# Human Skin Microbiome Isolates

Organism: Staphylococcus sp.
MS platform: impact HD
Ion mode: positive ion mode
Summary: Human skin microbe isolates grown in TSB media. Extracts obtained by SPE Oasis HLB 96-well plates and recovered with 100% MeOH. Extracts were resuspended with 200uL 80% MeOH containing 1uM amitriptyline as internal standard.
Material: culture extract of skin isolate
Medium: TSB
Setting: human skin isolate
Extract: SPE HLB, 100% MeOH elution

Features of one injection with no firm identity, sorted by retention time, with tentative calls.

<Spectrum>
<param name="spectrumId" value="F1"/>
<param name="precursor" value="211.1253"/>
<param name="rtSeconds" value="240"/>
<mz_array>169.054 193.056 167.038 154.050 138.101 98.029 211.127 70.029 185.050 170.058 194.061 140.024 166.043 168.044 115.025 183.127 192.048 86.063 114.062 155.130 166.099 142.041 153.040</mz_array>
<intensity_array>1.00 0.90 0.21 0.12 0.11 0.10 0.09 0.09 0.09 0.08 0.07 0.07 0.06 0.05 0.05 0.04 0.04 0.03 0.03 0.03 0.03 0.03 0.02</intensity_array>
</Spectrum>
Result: No confident formula. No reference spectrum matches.

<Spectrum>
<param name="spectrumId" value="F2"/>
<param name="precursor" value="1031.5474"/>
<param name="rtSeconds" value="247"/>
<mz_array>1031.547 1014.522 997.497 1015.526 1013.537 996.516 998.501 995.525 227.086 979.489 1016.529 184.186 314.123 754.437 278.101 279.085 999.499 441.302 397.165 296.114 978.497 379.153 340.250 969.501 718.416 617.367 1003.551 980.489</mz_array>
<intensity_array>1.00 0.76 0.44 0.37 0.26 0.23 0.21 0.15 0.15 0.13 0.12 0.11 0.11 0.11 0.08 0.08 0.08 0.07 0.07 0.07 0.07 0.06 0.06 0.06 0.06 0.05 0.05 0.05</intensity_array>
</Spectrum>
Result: Losses from the precursor: H2O to 1013.537, 2 H2O to 995.525. No confident formula. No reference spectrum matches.

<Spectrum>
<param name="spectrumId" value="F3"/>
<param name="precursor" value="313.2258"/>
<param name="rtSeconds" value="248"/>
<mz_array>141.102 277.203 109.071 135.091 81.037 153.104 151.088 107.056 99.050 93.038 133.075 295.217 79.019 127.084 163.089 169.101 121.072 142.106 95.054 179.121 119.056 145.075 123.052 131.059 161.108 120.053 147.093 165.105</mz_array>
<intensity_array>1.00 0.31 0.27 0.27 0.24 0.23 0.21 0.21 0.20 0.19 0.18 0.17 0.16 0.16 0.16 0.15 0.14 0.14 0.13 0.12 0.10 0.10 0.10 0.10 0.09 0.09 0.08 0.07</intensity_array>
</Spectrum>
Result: Losses from the precursor: 2 H2O to 277.203. Low-mass fragments fit 169.101 C13H13+, 161.108 C10H13N2+, 141.102 C7H13N2O+. No confident formula. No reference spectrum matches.

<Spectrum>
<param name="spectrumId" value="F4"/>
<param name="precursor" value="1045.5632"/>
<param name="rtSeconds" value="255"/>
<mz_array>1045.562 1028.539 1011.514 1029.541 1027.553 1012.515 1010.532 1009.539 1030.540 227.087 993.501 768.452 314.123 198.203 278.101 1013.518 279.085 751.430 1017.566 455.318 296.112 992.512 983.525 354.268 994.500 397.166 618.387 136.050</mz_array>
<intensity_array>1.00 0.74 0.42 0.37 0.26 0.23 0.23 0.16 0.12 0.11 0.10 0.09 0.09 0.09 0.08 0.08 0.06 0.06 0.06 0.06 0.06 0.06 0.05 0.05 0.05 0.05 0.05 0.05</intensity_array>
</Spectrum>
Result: Losses from the precursor: H2O to 1027.553, 2 H2O to 1009.539. No confident formula. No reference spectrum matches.

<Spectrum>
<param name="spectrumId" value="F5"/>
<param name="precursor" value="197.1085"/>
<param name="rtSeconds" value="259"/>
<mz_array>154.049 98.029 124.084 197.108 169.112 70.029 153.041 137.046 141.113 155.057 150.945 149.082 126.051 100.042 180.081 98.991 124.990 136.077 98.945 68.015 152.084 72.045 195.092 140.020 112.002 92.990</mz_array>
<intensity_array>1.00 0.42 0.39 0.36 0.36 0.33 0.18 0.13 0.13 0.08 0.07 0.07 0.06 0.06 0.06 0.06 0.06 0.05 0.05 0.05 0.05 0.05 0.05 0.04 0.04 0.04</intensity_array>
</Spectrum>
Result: No confident formula. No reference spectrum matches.

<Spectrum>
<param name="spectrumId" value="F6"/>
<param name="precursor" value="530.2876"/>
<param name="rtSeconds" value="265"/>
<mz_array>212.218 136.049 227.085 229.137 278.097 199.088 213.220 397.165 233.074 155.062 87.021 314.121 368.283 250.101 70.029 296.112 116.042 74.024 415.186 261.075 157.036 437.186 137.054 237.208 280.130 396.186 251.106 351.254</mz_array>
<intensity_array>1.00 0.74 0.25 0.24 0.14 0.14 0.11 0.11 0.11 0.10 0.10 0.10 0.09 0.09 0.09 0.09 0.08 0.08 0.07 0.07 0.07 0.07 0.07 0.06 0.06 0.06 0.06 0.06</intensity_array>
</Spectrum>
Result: Low-mass fragments fit 74.024 C2H4NO2+, 70.029 C3H4NO+. No confident formula. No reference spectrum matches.

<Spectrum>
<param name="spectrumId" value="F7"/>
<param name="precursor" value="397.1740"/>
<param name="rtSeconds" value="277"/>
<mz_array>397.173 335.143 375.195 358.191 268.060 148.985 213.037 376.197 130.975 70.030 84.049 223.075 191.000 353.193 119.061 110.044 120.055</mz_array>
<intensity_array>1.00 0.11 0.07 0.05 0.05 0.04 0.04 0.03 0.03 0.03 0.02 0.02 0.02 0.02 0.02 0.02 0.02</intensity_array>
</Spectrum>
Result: Tentative composition C20H26N2NaO5+. A better scan would help confirm this.

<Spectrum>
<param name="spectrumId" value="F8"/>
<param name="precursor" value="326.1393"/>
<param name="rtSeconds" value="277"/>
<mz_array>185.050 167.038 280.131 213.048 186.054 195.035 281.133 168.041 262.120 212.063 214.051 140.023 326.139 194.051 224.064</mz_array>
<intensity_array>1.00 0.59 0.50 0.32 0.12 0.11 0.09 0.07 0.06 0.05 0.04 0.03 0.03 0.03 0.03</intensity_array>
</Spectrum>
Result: Tentative composition C19H20NO4+. Some main peaks are unassigned, so the spectrum may be mixed.

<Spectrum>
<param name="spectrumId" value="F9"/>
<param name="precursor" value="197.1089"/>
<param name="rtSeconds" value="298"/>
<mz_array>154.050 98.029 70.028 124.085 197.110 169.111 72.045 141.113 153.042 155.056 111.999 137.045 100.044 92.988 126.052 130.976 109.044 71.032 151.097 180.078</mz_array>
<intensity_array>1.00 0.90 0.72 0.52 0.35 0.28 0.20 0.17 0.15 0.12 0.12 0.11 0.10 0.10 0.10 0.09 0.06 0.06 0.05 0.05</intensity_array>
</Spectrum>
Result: No confident formula. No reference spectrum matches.

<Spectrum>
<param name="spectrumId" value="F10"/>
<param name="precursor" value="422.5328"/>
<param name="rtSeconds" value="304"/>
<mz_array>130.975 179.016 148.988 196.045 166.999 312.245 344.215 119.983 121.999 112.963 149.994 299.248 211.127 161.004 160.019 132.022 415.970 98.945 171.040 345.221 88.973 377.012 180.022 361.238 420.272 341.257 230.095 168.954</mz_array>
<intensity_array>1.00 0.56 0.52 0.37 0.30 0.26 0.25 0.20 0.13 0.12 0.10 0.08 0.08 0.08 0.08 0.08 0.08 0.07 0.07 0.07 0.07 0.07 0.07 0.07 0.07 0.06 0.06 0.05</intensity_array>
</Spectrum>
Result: Reads as inorganic or metal-containing ion. A better scan would help confirm this. Estimated probability 0.78.

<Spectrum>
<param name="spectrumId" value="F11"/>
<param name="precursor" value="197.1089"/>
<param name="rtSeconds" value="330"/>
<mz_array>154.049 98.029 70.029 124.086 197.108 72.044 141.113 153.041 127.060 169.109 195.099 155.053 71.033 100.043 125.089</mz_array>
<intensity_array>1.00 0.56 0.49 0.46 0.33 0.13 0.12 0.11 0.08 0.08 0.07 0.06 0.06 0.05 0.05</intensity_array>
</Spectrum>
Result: No confident formula. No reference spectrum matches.

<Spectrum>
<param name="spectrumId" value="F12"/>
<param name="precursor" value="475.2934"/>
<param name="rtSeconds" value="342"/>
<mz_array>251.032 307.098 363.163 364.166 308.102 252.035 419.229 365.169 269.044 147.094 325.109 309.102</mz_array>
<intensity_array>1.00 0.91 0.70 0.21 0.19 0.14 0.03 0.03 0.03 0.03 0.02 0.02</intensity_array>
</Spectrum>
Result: Tentative composition C26H35N8O+. Another ion of the same compound would help confirm this. Some main peaks are unassigned, so the spectrum may be mixed.

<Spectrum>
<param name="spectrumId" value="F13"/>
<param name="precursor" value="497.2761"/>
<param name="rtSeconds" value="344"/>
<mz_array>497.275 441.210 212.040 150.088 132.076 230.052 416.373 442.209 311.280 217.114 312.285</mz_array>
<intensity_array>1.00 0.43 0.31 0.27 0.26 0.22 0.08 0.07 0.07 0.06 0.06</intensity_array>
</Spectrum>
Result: Tentative composition C27H37N4O5+. A better scan would help confirm this.

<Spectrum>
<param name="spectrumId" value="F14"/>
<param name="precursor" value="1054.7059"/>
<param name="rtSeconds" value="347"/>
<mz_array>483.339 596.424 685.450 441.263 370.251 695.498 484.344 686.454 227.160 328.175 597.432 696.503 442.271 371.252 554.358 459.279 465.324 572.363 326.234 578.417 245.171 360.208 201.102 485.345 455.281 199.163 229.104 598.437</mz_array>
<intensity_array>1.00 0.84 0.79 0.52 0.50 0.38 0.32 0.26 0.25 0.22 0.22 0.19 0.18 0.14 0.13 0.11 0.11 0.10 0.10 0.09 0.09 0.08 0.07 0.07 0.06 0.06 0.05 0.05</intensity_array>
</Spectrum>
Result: No confident formula. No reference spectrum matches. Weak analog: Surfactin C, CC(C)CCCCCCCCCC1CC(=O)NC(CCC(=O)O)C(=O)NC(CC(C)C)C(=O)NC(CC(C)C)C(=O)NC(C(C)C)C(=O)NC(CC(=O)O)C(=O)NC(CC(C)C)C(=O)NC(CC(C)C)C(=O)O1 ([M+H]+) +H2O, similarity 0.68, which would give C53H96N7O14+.

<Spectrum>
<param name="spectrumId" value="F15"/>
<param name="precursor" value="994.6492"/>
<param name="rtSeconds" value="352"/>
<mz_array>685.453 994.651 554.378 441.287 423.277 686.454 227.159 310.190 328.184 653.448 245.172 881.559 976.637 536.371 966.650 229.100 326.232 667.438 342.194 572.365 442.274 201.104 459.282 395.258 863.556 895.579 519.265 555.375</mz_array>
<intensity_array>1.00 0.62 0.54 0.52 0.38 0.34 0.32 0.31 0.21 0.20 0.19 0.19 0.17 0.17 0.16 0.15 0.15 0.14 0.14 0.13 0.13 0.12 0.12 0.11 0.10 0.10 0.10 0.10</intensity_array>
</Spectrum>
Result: Losses from the precursor: H2O to 976.637, CO to 966.650. No confident formula. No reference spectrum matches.

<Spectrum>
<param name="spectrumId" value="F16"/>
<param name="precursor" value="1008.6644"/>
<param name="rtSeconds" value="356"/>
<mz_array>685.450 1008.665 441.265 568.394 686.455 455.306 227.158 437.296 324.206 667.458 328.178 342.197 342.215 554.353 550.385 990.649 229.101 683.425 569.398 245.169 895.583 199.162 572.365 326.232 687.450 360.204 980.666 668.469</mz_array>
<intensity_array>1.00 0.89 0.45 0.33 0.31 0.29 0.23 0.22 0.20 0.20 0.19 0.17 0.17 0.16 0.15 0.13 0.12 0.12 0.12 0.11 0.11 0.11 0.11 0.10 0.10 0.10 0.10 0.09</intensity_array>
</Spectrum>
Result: No confident formula. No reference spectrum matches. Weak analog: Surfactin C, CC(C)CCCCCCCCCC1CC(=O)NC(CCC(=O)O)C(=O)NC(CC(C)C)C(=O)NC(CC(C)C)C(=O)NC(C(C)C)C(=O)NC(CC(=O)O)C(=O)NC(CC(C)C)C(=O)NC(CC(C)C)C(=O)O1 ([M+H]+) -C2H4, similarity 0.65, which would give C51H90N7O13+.

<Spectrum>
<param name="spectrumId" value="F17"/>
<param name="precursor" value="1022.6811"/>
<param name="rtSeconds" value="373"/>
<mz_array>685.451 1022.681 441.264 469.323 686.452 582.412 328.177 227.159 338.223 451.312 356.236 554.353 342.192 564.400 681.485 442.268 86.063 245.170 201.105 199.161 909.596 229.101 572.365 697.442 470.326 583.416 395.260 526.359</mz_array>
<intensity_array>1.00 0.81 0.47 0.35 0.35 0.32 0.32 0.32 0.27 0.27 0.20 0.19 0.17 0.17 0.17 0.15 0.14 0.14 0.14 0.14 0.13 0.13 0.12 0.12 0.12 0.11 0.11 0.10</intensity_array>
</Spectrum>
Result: No confident formula. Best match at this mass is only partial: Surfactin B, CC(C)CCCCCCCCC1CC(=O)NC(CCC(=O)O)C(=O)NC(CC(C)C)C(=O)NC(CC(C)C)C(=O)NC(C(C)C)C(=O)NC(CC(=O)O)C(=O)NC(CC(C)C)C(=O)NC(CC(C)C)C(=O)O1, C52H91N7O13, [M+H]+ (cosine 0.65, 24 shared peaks). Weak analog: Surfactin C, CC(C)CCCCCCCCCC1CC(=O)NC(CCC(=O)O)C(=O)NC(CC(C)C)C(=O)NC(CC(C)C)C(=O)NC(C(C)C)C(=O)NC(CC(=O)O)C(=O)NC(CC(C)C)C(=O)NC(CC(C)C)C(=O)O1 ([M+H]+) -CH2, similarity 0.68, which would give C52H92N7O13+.

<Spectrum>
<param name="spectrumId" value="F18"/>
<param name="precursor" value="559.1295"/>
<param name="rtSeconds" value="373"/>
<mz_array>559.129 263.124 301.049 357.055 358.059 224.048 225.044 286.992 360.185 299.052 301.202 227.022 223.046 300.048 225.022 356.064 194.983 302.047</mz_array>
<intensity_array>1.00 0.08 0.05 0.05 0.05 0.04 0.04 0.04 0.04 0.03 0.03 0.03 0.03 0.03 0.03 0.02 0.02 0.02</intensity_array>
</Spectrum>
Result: Tentative composition C26H25ClN6NaO3S+. A better scan would help confirm this. Estimated probability 0.69.
Candidates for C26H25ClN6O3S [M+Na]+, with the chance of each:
- N#CCCN(C1CCCC1)S(=O)(=O)c1ccc(Nc2ncc3c(n2)-c2ccc(Cl)cc2NC(=O)C3)cc1 (8%)
- [C-]#[N+]CCN(C1CCCC1)S(=O)(=O)c1ccc(Nc2ncc3c(n2)-c2ccc(Cl)cc2NC(=O)C3)cc1 (3%)
- none of these (89%)
Annotated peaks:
- 223.046: C6H9ClN6Na+
- 299.052: C20H11OS+
- 559.129: C26H25ClN6NaO3S+ precursor

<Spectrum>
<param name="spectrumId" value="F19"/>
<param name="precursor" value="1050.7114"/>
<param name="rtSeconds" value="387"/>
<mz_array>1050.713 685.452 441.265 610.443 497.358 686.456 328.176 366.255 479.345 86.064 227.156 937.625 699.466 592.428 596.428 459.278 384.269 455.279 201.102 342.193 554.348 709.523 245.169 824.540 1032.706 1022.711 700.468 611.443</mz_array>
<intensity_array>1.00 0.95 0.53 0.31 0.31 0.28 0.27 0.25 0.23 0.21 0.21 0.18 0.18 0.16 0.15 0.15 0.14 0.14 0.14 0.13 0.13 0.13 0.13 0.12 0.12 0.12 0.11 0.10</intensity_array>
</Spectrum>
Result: No confident formula. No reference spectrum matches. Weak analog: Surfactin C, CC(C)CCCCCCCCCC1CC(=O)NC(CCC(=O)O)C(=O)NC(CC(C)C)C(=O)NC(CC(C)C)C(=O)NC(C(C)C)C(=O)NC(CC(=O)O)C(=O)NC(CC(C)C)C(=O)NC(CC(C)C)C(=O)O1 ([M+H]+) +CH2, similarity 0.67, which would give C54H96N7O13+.
